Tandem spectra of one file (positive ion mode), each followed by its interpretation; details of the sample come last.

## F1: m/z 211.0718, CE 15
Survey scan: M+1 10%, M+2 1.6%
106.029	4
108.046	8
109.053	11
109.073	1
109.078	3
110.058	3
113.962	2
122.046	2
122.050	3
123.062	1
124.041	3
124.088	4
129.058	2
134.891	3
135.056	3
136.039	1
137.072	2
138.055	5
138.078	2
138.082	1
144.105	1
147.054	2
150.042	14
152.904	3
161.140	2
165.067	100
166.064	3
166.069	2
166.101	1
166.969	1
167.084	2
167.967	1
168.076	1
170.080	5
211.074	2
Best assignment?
Tentatively 2-[(1-methyl-6-oxopyridine-3-carbonyl)amino]acetic acid, Cn1cc(C(=O)NCC(=O)O)ccc1=O (C9H10N2O4, [M+H]+). Likely class: Carboxylic acids and derivatives. Confidence 0.61. RT = 0.9 min.
Peak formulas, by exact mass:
108.046: C6H6NO+
138.055: C7H8NO2+ (loss of C2H3NO2)
165.067: C8H9N2O2+ (loss of CH2O2)
211.074: C9H11N2O4+ precursor
Ranked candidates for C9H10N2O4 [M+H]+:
2-[(1-methyl-6-oxopyridine-3-carbonyl)amino]acetic acid, Cn1cc(C(=O)NCC(=O)O)ccc1=O 0.61
other 0.39

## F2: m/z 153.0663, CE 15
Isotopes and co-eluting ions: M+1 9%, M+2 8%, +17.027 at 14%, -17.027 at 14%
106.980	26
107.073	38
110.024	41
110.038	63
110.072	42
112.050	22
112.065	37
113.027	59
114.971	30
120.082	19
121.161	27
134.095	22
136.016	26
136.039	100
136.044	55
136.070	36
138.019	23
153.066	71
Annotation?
Small ions: 110.024 C5H4NO2+. RT = 0.9 min

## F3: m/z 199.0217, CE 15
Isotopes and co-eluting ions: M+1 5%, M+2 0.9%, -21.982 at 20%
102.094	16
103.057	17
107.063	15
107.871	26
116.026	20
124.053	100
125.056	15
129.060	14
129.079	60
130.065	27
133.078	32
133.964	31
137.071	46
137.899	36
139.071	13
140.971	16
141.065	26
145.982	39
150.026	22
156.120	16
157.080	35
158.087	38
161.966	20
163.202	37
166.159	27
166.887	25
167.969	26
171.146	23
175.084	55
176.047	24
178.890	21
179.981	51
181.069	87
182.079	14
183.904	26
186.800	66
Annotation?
Not annotated. RT = 0.9 min

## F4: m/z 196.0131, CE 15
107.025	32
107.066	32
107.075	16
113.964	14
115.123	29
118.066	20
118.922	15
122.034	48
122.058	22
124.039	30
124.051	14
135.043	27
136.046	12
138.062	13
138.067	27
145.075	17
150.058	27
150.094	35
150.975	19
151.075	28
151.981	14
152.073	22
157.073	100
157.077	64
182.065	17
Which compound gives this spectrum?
No confident match or formula. RT = 0.9 min

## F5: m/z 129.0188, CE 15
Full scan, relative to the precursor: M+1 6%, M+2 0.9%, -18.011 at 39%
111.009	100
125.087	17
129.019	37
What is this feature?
Tentative composition C5H5O4+. A better scan would help confirm this. Confidence 0.87. RT = 0.9 min.
Peak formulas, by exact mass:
111.009: C5H3O3+ (loss of H2O)
129.019: C5H5O4+ precursor

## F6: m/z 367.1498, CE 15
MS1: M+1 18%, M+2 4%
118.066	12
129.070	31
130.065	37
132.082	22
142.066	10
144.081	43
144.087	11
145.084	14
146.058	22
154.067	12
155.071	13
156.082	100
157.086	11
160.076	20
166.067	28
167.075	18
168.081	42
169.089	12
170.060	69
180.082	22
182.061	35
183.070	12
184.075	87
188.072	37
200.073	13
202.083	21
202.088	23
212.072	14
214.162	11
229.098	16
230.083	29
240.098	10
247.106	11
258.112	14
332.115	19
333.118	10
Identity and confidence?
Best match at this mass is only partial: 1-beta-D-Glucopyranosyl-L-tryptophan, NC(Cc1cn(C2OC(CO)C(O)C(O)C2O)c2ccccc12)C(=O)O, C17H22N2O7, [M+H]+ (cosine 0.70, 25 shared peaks). Losses from the precursor: H2O + NH3 to 332.115. Small ions: 156.082 C11H10N+, 142.066 C10H8N+, 132.082 C9H10N+, 130.065 C9H8N+, 129.070 C10H9+, 118.066 C8H8N+. Often a marker: 130.065 (indole methylene); isomers are possible. RT = 1.0 min

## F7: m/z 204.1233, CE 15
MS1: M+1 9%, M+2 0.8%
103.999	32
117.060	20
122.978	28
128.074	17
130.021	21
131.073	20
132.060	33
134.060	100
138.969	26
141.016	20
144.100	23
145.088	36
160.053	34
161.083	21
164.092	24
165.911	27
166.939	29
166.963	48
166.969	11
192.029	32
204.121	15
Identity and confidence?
Tentative composition C9H18NO4+. A better scan would help confirm this. Some main peaks are unassigned, so the spectrum may be mixed. RT = 1.0 min

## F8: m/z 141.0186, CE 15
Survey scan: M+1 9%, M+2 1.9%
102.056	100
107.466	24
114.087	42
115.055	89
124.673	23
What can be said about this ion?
Tentative composition C6H5O4+. Some main peaks are unassigned, so the spectrum may be mixed. RT = 1.0 min

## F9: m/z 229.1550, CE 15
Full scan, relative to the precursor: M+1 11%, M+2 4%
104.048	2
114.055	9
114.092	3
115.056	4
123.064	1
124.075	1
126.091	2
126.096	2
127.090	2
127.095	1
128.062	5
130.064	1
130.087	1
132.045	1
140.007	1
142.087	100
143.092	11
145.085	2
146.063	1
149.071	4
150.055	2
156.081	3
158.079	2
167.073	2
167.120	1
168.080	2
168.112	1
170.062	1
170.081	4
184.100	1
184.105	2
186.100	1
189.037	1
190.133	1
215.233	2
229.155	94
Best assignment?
Tentatively Tmap, CC(C(=O)N1CCCC1C(=O)[O-])[N+](C)(C)C (C11H21N2O3, [M]+). Confidence 0.65. RT = 1.1 min.
Peak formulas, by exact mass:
114.055: C5H8NO2+
142.087: C7H12NO2+ (loss of C4H9NO)
229.155: C11H21N2O3+ precursor
Ranked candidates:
Tmap, CC(C(=O)N1CCCC1C(=O)[O-])[N+](C)(C)C as [M]+ 0.65
C[N+](C)(C)CCC(=O)N1CCCC1C(=O)O as [M]+ (in silico) 0.03
other 0.32

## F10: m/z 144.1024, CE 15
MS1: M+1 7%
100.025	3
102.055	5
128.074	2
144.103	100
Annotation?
Tentative composition C7H14NO2+. Confidence 0.89. RT = 1.1 min.
Peak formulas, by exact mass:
102.055: C4H8NO2+ (loss of C3H6)
144.103: C7H14NO2+ precursor

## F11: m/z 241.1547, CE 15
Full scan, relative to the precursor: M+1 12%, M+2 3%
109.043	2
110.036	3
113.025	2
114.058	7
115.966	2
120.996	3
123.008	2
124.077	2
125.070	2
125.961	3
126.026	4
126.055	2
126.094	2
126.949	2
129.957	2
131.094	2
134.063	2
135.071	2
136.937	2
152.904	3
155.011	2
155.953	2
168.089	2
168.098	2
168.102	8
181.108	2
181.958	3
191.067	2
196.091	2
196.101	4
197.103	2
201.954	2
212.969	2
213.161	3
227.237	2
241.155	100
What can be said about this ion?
Tentative composition C12H21N2O3+. A better scan would help confirm this. RT = 1.1 min

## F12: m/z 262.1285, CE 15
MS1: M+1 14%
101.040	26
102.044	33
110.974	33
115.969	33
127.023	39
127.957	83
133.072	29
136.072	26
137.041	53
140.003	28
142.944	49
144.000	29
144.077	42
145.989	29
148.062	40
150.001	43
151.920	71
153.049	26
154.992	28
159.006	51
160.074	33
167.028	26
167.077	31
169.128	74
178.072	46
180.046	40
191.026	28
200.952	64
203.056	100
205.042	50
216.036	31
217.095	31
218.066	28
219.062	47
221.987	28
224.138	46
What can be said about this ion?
Losses from the precursor: C3H9N to 203.056. RT = 1.1 min

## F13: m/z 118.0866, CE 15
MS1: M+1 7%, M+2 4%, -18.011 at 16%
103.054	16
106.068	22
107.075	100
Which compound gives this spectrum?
Tentative composition C5H12NO2+. A better scan would help confirm this. Some main peaks are unassigned, so the spectrum may be mixed. RT = 1.2 min

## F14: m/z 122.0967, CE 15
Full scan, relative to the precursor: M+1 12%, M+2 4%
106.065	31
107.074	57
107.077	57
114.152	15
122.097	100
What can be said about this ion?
Ion C8H12N+, likely [M+H]+ of C8H11N; structure open. Confidence 0.81. RT = 1.2 min.
Peak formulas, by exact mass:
106.065: C7H8N+ (loss of CH4)
122.097: C8H12N+ precursor
Ranked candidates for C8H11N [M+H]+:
N,N-Dimethylaniline, CN(C)c1ccccc1 0.41
5-Ethyl-2-methylpyridine, CCc1ccc(C)nc1 0.03
2-propan-2-ylpyridine, CC(C)c1ccccn1 0.03
other 0.53

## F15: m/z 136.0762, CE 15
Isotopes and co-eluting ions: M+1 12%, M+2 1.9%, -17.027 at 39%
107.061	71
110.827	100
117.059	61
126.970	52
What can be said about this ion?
The ion is C8H10NO+. A better scan would help confirm this. Some main peaks are unassigned, so the spectrum may be mixed. RT = 1.2 min

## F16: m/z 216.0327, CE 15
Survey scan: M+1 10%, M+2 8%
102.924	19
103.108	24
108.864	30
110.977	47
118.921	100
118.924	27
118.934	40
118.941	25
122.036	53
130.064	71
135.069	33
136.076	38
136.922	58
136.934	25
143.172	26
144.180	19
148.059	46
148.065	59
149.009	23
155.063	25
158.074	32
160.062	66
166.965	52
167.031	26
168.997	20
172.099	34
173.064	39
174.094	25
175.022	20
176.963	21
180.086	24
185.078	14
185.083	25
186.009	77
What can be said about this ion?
Tentative composition C8H10NO4S+. A better scan would help confirm this. Some main peaks are unassigned, so the spectrum may be mixed. RT = 1.2 min

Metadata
Mass spectrometer: Waters SYNAPT G2-S
